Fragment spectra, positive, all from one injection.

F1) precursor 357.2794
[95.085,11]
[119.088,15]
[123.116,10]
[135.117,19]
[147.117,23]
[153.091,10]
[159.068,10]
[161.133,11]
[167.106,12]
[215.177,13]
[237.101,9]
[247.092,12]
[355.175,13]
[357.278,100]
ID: Low-mass fragments fit 119.088 C9H11+. No confident formula. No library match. RT = 264 s

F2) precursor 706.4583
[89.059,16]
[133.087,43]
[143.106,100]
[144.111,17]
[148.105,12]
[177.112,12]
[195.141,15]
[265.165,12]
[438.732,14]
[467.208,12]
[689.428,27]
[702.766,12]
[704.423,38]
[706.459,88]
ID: Ion formula probably C32H68NO15+. A better scan would help confirm this. RT = 265 s

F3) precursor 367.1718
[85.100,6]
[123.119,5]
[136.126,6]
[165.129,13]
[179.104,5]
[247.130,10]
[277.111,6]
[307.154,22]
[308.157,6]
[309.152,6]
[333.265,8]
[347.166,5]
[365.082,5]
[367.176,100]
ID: Ion formula probably C17H28NaO7+. A better scan would help confirm this. RT = 265 s

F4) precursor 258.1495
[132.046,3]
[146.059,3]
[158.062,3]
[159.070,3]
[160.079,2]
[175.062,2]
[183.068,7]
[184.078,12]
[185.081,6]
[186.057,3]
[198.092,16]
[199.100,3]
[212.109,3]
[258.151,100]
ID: Ion C16H20NO2+, likely [M+H]+ of C16H19NO2; structure open. Class: Quinolines and derivatives. RT = 266 s.
Candidates for C16H19NO2 [M+H]+, with the chance of each: 0.16 CCCCCC=Cc1cc(=O)c2ccccc2n1O (in silico); 0.06 3-[(E)-hept-2-enyl]-1-hydroxyquinolin-4-one, CCCCC=CCc1cn(O)c2ccccc2c1=O; 0.78 something else
Peaks: m/z 258.151 C16H20NO2+ (precursor); m/z 212.109 C14H14NO+ (loss of C2H6O); m/z 198.092 C13H12NO+ (loss of C3H8O); m/z 186.057 C11H8NO2+ (loss of C5H12); m/z 184.078 C12H10NO+ (loss of C4H10O); m/z 158.062 C10H8NO+; m/z 132.046 C8H6NO+

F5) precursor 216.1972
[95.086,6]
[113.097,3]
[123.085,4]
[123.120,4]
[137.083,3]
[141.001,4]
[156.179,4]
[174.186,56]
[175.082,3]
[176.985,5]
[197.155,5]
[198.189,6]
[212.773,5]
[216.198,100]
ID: Ion formula probably C12H26NO2+. RT = 266 s.
Candidates for C12H25NO2 [M+H]+, with the chance of each: 0.07 4-(hexylamino)butyl acetate, CCCCCCNCCCCOC(C)=O; 0.06 8-(dimethylamino)octyl acetate, CC(=O)OCCCCCCCCN(C)C; 0.87 something else
Peaks: m/z 216.198 C12H26NO2+ (precursor); m/z 174.186 C10H24NO+ (loss of C2H2O); m/z 113.097 C7H13O+; m/z 95.086 C7H11+

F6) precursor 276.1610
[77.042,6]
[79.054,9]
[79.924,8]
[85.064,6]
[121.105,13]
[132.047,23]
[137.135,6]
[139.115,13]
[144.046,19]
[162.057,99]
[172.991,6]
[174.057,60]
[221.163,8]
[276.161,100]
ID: Ion formula probably C16H22NO3+. A better scan would help confirm this. RT = 267 s

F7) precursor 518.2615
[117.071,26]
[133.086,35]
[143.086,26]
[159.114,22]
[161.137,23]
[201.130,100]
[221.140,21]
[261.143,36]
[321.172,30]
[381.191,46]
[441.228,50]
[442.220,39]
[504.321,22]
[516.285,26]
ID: Ion formula probably C24H40NO11+. Another ion of the same compound would help confirm this. RT = 267 s.
Peaks: m/z 381.191 C20H29O7+; m/z 321.172 C18H25O5+; m/z 221.140 C10H21O5+; m/z 201.130 C14H17O+; m/z 143.086 C11H11+; m/z 117.071 C9H9+

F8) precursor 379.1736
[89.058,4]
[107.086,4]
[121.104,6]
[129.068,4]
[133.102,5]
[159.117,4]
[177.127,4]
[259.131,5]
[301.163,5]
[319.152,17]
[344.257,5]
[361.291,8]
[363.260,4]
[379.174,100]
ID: Ion formula probably C18H28NaO7+. RT = 269 s

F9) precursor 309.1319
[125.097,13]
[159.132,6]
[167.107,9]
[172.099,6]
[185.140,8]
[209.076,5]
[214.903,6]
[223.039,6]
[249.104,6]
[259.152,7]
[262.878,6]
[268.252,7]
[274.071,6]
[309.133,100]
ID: Ion formula probably C14H22NaO6+. A better scan would help confirm this. RT = 270 s

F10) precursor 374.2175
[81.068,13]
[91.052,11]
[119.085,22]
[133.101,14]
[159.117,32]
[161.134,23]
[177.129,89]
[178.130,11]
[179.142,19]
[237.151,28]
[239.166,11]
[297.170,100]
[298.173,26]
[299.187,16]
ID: Ion formula probably C18H32NO7+. A better scan would help confirm this. RT = 271 s.
Candidates for C18H28O7 [M+NH4]+, with the chance of each: 0.14 CC12CC=CC3C1CC(O)C2(C)C3OC1OC(CO)C(O)C(O)C1O; 0.86 something else
Peaks: m/z 299.187 C16H27O5+ (loss of C2H5NO2); m/z 297.170 C16H25O5+ (loss of C2H7NO2); m/z 239.166 C14H23O3+; m/z 237.151 C14H21O3+; m/z 177.129 C12H17O+; m/z 161.134 C12H17+; m/z 159.117 C12H15+; m/z 119.085 C9H11+

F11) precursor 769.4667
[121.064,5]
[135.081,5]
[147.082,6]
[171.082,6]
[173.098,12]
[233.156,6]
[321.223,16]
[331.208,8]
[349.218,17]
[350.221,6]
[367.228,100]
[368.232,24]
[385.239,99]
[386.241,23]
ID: Ion formula probably C48H65O8+. RT = 275 s.
Peaks: m/z 385.239 C24H33O4+; m/z 367.228 C24H31O3+; m/z 349.218 C24H29O2+; m/z 331.208 C24H27O+; m/z 321.223 C23H29O+; m/z 233.156 C15H21O2+; m/z 173.098 C12H13O+; m/z 171.082 C12H11O+; m/z 147.082 C10H11O+; m/z 135.081 C9H11O+; m/z 121.064 C8H9O+

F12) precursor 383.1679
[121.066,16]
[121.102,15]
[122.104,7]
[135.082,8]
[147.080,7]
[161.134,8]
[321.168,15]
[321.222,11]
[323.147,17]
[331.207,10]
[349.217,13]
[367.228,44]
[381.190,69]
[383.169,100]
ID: Ion C17H28NaO8+, likely [M+Na]+ of C17H28O8; structure open. RT = 277 s

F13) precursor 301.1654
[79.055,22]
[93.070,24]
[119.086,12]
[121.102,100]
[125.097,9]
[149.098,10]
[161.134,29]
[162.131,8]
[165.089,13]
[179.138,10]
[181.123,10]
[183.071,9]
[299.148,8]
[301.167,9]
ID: Ion formula probably C15H25O6+. RT = 277 s.
Peaks: m/z 301.167 C15H25O6+ (precursor); m/z 181.123 C11H17O2+; m/z 161.134 C12H17+; m/z 125.097 C8H13O+; m/z 121.102 C9H13+; m/z 119.086 C9H11+; m/z 93.070 C7H9+; m/z 79.055 C6H7+

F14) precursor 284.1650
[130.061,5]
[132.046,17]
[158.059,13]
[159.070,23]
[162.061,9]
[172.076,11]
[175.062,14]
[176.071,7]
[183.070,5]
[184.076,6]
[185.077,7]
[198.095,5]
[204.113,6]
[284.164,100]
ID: Ion C18H22NO2+, likely [M+H]+ of C18H21NO2; structure open. RT = 278 s

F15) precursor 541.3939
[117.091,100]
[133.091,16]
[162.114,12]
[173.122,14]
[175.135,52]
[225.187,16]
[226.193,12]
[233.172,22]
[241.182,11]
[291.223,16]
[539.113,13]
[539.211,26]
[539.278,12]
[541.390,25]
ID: [M+H]+ of C27H56O10, probably PPG (9), CC(O)COC(C)COC(C)COC(C)COC(C)COC(C)COC(C)COC(C)COC(C)CO. RT = 281 s.
Candidates for C27H56O10 [M+H]+, with the chance of each: 0.83 PPG (9), CC(O)COC(C)COC(C)COC(C)COC(C)COC(C)COC(C)COC(C)COC(C)CO; 0.17 something else
Peaks: m/z 241.182 C14H25O3+; m/z 225.187 C14H25O2+; m/z 175.135 C9H19O3+; m/z 117.091 C6H13O2+

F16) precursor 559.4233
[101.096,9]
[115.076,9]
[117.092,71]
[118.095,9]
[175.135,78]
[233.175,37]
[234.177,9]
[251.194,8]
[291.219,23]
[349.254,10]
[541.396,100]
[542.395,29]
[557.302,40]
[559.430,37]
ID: Mass differences fit NH3 to 542.395. No confident formula. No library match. RT = 282 s

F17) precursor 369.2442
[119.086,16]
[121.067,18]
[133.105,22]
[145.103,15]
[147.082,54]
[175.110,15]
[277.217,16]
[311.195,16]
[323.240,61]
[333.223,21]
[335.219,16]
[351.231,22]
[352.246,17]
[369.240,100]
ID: Mass differences fit 2 H2O to 333.223, CH2O2 to 323.240. Low-mass fragments fit 145.103 C11H13+, 119.086 C9H11+. No confident formula. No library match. RT = 282 s

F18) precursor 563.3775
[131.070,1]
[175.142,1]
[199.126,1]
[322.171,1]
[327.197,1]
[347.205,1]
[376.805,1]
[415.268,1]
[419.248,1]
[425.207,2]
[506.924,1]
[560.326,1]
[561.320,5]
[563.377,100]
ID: Ion formula probably C27H56NaO10+. Another ion of the same compound would help confirm this. RT = 282 s

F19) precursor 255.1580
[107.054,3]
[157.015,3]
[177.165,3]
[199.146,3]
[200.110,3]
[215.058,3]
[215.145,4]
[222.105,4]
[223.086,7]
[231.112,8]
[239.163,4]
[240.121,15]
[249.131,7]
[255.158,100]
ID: Ion formula probably C12H24NaO4+. A better scan would help confirm this. RT = 283 s

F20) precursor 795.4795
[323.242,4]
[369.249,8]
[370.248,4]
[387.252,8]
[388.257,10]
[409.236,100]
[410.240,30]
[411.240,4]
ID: Ion formula probably C48H68NaO8+. RT = 283 s.
Peaks: m/z 409.236 C24H34NaO4+; m/z 387.252 C22H36NaO4+; m/z 369.249 C17H37O8+

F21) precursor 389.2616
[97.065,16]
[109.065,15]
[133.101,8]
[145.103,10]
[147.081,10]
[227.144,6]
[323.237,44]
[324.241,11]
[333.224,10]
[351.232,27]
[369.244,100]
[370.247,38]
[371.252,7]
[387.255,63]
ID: Low-mass fragments fit 145.103 C11H13+. No confident formula. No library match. RT = 283 s

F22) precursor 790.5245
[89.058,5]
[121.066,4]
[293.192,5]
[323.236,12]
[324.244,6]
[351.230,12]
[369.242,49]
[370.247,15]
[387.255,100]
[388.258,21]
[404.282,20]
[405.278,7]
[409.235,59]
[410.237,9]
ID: Ion formula probably C48H72NO8+. Another ion of the same compound would help confirm this. RT = 284 s.
Peaks: m/z 404.282 C24H38NO4+; m/z 387.255 C24H35O4+; m/z 369.242 C24H33O3+; m/z 293.192 C21H25O+; m/z 121.066 C8H9O+

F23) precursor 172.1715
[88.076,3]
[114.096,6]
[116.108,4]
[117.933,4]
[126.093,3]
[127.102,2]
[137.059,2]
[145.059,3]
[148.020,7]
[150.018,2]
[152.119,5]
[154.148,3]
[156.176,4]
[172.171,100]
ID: The ion is C10H22NO+. A better scan would help confirm this. RT = 284 s

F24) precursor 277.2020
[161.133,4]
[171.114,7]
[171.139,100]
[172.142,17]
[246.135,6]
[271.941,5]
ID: Ion formula probably C14H29O5+. A better scan would help confirm this. RT = 284 s.
Peaks: m/z 171.139 C10H19O2+; m/z 161.133 C12H17+

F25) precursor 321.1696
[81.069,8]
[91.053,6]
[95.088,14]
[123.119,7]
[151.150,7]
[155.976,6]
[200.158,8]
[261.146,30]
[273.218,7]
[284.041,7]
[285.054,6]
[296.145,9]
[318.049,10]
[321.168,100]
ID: Ion formula probably C16H26NaO5+. A better scan would help confirm this. RT = 284 s

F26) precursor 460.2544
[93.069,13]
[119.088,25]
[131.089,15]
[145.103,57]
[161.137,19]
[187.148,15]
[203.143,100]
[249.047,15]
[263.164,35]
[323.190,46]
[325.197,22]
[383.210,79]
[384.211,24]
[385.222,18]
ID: Ion formula probably C22H38NO9+. A better scan would help confirm this. RT = 286 s.
Peaks: m/z 385.222 C20H33O7+ (loss of C2H5NO2); m/z 383.210 C20H31O7+ (loss of C2H7NO2); m/z 203.143 C14H19O+; m/z 187.148 C14H19+; m/z 145.103 C11H13+

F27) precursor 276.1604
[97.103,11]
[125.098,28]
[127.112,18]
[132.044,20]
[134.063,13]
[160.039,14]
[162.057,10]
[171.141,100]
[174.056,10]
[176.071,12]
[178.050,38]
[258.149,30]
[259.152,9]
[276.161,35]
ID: Ion C16H22NO3+, likely [M+H]+ of C16H21NO3; structure open. RT = 287 s.
Candidates for C16H21NO3 [M+H]+, with the chance of each: 0.27 3-Heptyl-3-hydroxy-2,4(1H,3H)-quinoline-dione, CCCCCCCC1(O)C(=O)c2ccccc2N=C1O; 0.73 something else
Peaks: m/z 276.161 C16H22NO3+ (precursor); m/z 258.149 C16H20NO2+ (loss of H2O); m/z 178.050 C9H8NO3+ (loss of C7H14); m/z 176.071 C10H10NO2+; m/z 174.056 C10H8NO2+; m/z 162.057 C9H8NO2+; m/z 160.039 C9H6NO2+; m/z 127.112 C8H15O+; m/z 125.098 C8H13O+; m/z 97.103 C7H13+

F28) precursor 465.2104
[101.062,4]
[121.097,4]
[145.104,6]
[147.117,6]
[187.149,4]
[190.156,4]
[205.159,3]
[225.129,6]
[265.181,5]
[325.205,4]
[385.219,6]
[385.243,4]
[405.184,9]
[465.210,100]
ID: Ion formula probably C22H34NaO9+. A better scan would help confirm this. RT = 287 s

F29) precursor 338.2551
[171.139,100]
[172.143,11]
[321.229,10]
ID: [M+NH4]+ of C16H32O6, probably 2-[2-[2-(2-hydroxyethoxy)ethoxy]ethoxy]ethyl octanoate, CCCCCCCC(=O)OCCOCCOCCOCCO. RT = 288 s.
Candidates for C16H32O6 [M+NH4]+, with the chance of each: 0.70 2-[2-[2-(2-hydroxyethoxy)ethoxy]ethoxy]ethyl octanoate, CCCCCCCC(=O)OCCOCCOCCOCCO; 0.04 CCCCC(CC)C(=O)OCCOCCOCCOCCO; 0.26 something else
Peaks: m/z 321.229 C16H33O6+ (loss of NH3); m/z 171.139 C10H19O2+ from *CCOC(=O)CCCCCCC

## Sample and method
Organism or sample type: Homo sapiens
MS platform: maXis
Study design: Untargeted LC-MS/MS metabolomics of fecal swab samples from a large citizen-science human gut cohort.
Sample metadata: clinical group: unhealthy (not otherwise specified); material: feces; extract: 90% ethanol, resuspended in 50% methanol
Title: AmericanGut3K dataset
